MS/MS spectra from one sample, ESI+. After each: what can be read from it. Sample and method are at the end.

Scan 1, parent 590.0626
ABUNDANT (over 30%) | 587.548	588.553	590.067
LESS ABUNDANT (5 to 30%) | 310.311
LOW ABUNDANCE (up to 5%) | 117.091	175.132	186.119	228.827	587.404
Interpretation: Reads as inorganic or metal-containing ion. A better scan would help confirm this. (p = 0.77). Elutes at 9.1 min.

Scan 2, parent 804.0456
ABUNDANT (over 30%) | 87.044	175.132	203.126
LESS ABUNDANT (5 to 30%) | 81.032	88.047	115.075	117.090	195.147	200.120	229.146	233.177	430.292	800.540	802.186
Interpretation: Low-mass fragments fit 115.075 C6H11O2+, 87.044 C4H7O2+. Elutes at 9.0 min.

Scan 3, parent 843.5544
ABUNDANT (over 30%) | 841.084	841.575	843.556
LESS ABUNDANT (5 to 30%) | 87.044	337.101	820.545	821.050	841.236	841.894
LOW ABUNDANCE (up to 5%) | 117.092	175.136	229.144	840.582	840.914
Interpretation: Low-mass fragments fit 117.092 C6H13O2+, 87.044 C4H7O2+. Elutes at 9.2 min.

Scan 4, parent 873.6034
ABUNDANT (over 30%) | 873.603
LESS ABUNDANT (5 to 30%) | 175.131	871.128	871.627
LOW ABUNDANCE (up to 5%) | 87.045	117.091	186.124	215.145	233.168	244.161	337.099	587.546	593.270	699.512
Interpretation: Low-mass fragments fit 117.091 C6H13O2+. Elutes at 9.1 min.

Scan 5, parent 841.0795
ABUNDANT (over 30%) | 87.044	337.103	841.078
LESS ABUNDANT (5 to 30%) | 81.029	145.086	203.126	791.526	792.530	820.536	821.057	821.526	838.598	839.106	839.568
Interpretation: Low-mass fragments fit 145.086 C7H13O3+, 87.044 C4H7O2+. Elutes at 9.2 min.

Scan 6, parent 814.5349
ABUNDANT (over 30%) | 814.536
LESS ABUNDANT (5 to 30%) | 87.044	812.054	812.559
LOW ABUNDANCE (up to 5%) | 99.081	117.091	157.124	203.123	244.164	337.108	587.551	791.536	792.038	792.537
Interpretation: Low-mass fragments fit 99.081 C6H11O+, 87.044 C4H7O2+. Elutes at 9.1 min.

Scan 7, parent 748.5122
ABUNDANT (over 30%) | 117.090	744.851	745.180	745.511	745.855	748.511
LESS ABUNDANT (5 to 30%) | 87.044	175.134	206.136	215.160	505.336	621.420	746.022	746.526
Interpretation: Low-mass fragments fit 87.044 C4H7O2+. Elutes at 9.1 min.

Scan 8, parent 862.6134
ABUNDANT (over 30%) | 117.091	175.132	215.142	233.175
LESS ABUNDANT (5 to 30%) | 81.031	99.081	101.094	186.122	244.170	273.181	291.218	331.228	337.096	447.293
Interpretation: Low-mass fragments fit 99.081 C6H11O+. Elutes at 9.1 min.

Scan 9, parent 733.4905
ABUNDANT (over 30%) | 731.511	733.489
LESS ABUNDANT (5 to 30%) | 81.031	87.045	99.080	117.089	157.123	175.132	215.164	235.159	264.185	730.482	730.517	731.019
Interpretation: Low-mass fragments fit 157.123 C9H17O2+, 99.080 C6H11O+, 87.045 C4H7O2+. Elutes at 9.1 min.

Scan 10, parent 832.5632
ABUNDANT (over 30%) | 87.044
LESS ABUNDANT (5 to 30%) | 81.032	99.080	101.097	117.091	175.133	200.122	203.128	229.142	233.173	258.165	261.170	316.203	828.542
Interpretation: Low-mass fragments fit 101.097 C6H13O+, 87.044 C4H7O2+. Elutes at 9.2 min.

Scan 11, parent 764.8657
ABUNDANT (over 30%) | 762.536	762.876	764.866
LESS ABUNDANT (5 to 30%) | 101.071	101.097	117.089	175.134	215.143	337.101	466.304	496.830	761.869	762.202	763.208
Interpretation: Low-mass fragments fit 101.097 C6H13O+, 101.071 C4H9N2O+. Elutes at 9.1 min.

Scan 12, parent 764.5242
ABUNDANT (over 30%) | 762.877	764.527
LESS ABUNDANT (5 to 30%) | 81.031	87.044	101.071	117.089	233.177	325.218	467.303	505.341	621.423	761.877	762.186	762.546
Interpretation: Low-mass fragments fit 101.071 C4H9N2O+, 87.044 C4H7O2+. Elutes at 9.1 min.

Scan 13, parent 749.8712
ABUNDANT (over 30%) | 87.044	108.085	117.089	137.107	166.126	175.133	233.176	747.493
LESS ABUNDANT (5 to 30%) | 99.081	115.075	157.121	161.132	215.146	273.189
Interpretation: Low-mass fragments fit 161.132 C12H17+, 137.107 C8H13N2+, 115.075 C6H11O2+, 99.081 C6H11O+, 87.044 C4H7O2+. Elutes at 9.2 min.

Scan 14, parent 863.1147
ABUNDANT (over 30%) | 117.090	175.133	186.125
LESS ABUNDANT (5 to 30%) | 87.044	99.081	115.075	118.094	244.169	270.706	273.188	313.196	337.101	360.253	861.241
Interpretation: Low-mass fragments fit 99.081 C6H11O+, 87.044 C4H7O2+. Elutes at 9.1 min.

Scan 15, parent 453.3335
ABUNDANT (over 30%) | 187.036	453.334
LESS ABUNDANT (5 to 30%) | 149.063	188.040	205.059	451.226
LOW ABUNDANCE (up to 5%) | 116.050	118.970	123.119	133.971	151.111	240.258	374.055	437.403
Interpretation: Tentative composition C30H45O3+. A better scan would help confirm this. Elutes at 9.2 min.

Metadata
MS platform: maXis
Run type: blank
Data set: Danone fermentation study
